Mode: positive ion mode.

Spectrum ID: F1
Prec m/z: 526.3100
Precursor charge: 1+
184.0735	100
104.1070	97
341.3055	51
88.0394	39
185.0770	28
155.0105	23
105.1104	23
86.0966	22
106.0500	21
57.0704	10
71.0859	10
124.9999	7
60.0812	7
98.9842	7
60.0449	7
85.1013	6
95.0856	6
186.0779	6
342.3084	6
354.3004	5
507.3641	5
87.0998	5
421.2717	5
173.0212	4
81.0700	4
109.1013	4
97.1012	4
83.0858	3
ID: By mass alone: 106.0500 C3H8NO3+, 104.1070 C5H14NO+, 95.0856 C7H11+, 88.0394 C3H6NO2+, 86.0966 C5H12N+, 85.1013 C6H13+, 71.0859 C5H11+, 60.0812 C3H10N+, 60.0449 C2H6NO+, 57.0704 C4H9+. Commonly read as 104.1070 (choline), though other structures fit. RT 6.9 min.

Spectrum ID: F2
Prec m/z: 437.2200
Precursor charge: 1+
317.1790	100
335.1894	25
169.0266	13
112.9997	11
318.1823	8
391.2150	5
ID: Candidate ion formulas, none certain: C23H34ClN2O4+ (90% of fragment height); C22H34N2O5P+ (97% of fragment height). RT 7.0 min.

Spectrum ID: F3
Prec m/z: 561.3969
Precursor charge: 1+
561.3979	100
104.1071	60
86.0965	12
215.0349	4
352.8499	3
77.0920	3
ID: By mass alone: 104.1071 C5H14NO+, 86.0965 C5H12N+. Commonly read as 104.1071 (choline), 86.0965 (leucine or isoleucine immonium), though other structures fit. RT 6.9 min.

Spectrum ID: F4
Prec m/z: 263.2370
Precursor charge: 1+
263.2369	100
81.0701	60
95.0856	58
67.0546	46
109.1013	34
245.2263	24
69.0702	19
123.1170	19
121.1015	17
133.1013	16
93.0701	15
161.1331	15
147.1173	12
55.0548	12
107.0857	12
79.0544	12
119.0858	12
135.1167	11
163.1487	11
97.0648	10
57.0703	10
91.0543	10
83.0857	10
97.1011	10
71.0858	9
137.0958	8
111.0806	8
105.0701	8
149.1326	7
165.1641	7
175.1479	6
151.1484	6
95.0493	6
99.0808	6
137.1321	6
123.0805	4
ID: Composition C18H31O+; not identified further. Likely class: Fatty Acyls. Estimated probability 1.00. RT 6.8 min.
Peak assignments: 55.0548 C4H7+; 57.0703 C4H9+; 67.0546 C5H7+; 69.0702 C5H9+; 71.0858 C5H11+; 79.0544 C6H7+; 81.0701 C6H9+; 83.0857 C6H11+; 91.0543 C7H7+; 93.0701 C7H9+; 95.0493 C6H7O+; 95.0856 C7H11+; 97.0648 C6H9O+; 97.1011 C7H13+; 99.0808 C6H11O+; 105.0701 C8H9+; 107.0857 C8H11+; 109.1013 C8H13+; 111.0806 C7H11O+; 119.0858 C9H11+; 121.1015 C9H13+; 123.0805 C8H11O+; 123.1170 C9H15+; 133.1013 C10H13+; 135.1167 C10H15+; 137.0958 C9H13O+; 137.1321 C10H17+; 147.1173 C11H15+; 149.1326 C11H17+; 151.1484 C11H19+; 161.1331 C12H17+; 163.1487 C12H19+; 165.1641 C12H21+; 175.1479 C13H19+; 245.2263 C18H29+; 263.2369 C18H31O+ precursor

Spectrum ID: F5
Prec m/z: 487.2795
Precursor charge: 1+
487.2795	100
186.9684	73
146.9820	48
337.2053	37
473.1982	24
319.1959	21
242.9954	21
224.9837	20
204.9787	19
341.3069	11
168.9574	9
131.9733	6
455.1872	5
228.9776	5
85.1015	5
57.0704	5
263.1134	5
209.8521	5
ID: Tentative composition C23H45NaO7P+. This scan alone may not settle the call. RT 6.9 min.

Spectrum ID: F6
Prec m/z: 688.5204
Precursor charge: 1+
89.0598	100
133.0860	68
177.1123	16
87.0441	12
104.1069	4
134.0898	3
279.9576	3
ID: Ion C34H74NO12+, likely [M+NH4]+ of C34H70O12; structure open. Likely class: Organooxygen compounds. Estimated probability 0.87. RT 6.9 min.
Possible structures for C34H70O12 [M+NH4]+ (probability): CCCCCCCCCCCCOCCOCCOCCOCCOCCOCCOCCOCCOCCOCCOCCO: 0.36; CCCCCCCCCCC(C)OCCOCCOCCOCCOCCOCCOCCOCCOCCOCCOCCO (in silico): 0.04; something else: 0.60
Peak assignments: 87.0441 C4H7O2+; 89.0598 C4H9O2+; 133.0860 C6H13O3+; 177.1123 C8H17O4+

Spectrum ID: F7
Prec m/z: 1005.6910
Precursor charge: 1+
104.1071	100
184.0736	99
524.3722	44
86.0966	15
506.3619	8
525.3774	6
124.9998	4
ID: By mass alone: 104.1071 C5H14NO+, 86.0966 C5H12N+. Commonly read as 104.1071 (choline), though other structures fit. RT 6.8 min.

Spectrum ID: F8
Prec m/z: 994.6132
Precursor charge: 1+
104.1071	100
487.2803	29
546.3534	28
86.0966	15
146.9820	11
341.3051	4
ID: By mass alone: 104.1071 C5H14NO+, 86.0966 C5H12N+. Commonly read as 104.1071 (choline), 86.0966 (leucine or isoleucine immonium), though other structures fit. RT 6.8 min.

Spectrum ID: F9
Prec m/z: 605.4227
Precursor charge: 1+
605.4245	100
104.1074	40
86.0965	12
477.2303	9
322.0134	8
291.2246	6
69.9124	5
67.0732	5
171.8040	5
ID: Tentative composition C35H58N4NaOS+. This scan alone may not settle the call. Estimated probability 0.72. RT 6.9 min.
Peak assignments: 86.0965 C5H12N+; 104.1074 C5H14NO+; 605.4245 C35H58N4NaOS+ precursor

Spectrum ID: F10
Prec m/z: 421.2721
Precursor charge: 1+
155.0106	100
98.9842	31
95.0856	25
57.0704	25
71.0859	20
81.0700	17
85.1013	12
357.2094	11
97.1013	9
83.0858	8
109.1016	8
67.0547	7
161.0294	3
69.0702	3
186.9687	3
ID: Tentative composition C21H42O6P+. Likely class: Glycerophospholipids. Estimated probability 0.74. RT 6.9 min.
Possible structures for C21H41O6P [M+H]+ (probability): CPA(18:0/0:0), CCCCCCCCCCCCCCCCCC(=O)OCC1COP(=O)(O)O1: 0.41; something else: 0.59
Peak assignments: 57.0704 C4H9+; 67.0547 C5H7+; 71.0859 C5H11+; 81.0700 C6H9+; 83.0858 C6H11+; 85.1013 C6H13+; 95.0856 C7H11+; 97.1013 C7H13+; 98.9842 H4O4P+; 109.1016 C8H13+; 155.0106 C3H8O5P+

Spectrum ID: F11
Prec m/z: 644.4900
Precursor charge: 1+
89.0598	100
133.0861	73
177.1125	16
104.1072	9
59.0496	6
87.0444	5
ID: By mass alone: 133.0861 C6H13O3+, 104.1072 C5H14NO+, 89.0598 C4H9O2+, 59.0496 C3H7O+. Commonly read as 133.0861 (polyethylene glycol unit), 89.0598 (polyethylene glycol unit), though other structures fit. RT 6.9 min.

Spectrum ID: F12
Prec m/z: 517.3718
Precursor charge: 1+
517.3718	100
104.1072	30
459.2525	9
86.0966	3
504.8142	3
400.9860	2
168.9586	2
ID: By mass alone: 104.1072 C5H14NO+, 86.0966 C5H12N+. Commonly read as 104.1072 (choline), though other structures fit. RT 7.0 min.

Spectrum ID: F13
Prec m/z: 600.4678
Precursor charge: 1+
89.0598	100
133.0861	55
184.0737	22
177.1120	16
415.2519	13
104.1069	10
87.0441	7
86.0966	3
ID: [M+NH4]+ of C30H62O10; probably Polidocanol, CCCCCCCCCCCCOCCOCCOCCOCCOCCOCCOCCOCCOCCO or a near isomer. Likely class: Organooxygen compounds. Estimated probability 0.86. RT 6.9 min.
Possible structures for C30H62O10 [M+NH4]+ (probability): Polidocanol, CCCCCCCCCCCCOCCOCCOCCOCCOCCOCCOCCOCCOCCO: 0.86; something else: 0.14
Peak assignments: 87.0441 C4H7O2+; 89.0598 C4H9O2+; 133.0861 C6H13O3+; 177.1120 C8H17O4+; 184.0737 C9H12O4+•

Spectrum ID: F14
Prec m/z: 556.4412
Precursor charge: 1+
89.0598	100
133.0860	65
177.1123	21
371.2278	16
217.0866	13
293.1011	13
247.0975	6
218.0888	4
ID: [M+NH4]+ of C28H58O9; probably Octaethylene glycol monododecyl ether, CCCCCCCCCCCCOCCOCCOCCOCCOCCOCCOCCOCCO or a near isomer. Likely class: Organooxygen compounds. Estimated probability 0.73. RT 6.9 min.
Possible structures for C28H58O9 [M+NH4]+ (probability): Octaethylene glycol monododecyl ether, CCCCCCCCCCCCOCCOCCOCCOCCOCCOCCOCCOCCO: 0.73; something else: 0.27
Peak assignments: 89.0598 C4H9O2+; 133.0860 C6H13O3+; 177.1123 C8H17O4+; 371.2278 C16H35O9+

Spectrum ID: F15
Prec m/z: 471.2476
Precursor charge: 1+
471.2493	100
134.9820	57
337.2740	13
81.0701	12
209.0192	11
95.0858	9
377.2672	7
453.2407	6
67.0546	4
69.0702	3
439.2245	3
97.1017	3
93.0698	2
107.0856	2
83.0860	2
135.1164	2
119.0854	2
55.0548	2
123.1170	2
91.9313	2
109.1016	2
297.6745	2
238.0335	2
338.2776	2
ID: Tentatively CCCCCC=CCC=CCCCCCCCC(=O)OCC(O)COP(=O)(O)OC or a related isomer (C22H41O7P, [M+Na]+). Likely class: Glycerophospholipids. Estimated probability 0.55. RT 6.8 min.
Possible structures for C22H41O7P [M+Na]+ (probability): CCCCCC=CCC=CCCCCCCCC(=O)OCC(O)COP(=O)(O)OC: 0.55; CCCCCC=CCC=CCCCCCCCC(=O)OC(CO)COP(=O)(O)OC (in silico): 0.04; something else: 0.41
Peak assignments: 67.0546 C5H7+; 69.0702 C5H9+; 81.0701 C6H9+; 93.0698 C7H9+; 95.0858 C7H11+; 97.1017 C7H13+; 134.9820 CH5NaO4P+; 209.0192 C4H11NaO6P+; 337.2740 C21H37O3+; 377.2672 C21H38NaO4+; 471.2493 C22H41NaO7P+ precursor

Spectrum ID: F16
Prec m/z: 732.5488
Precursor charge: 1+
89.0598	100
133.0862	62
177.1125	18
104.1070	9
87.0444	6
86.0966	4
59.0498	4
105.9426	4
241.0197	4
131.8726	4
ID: Tentatively CCCCCCCCCCCCOCCOCCOCCOCCOCCOCCOCCOCCOCCOCCOCCOCCO or a related isomer (C36H74O13, [M+NH4]+). Likely class: Organooxygen compounds. Estimated probability 0.58. RT 6.9 min.
Possible structures for C36H74O13 [M+NH4]+ (probability): CCCCCCCCCCCCOCCOCCOCCOCCOCCOCCOCCOCCOCCOCCOCCOCCO: 0.58; CCCCCCCCCCCCC(O)COCCOCCOCCOCCOCCOCCOCCOCCOCCOCCOCCO: 0.03; something else: 0.39
Peak assignments: 59.0498 C3H7O+; 87.0444 C4H7O2+; 89.0598 C4H9O2+; 133.0862 C6H13O3+; 177.1125 C8H17O4+

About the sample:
Species: Mus musculus
MS platform: Q Exactive
Sample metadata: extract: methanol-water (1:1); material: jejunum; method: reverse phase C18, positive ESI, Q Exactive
Project: ABX 3D Mouse Plates 1-16
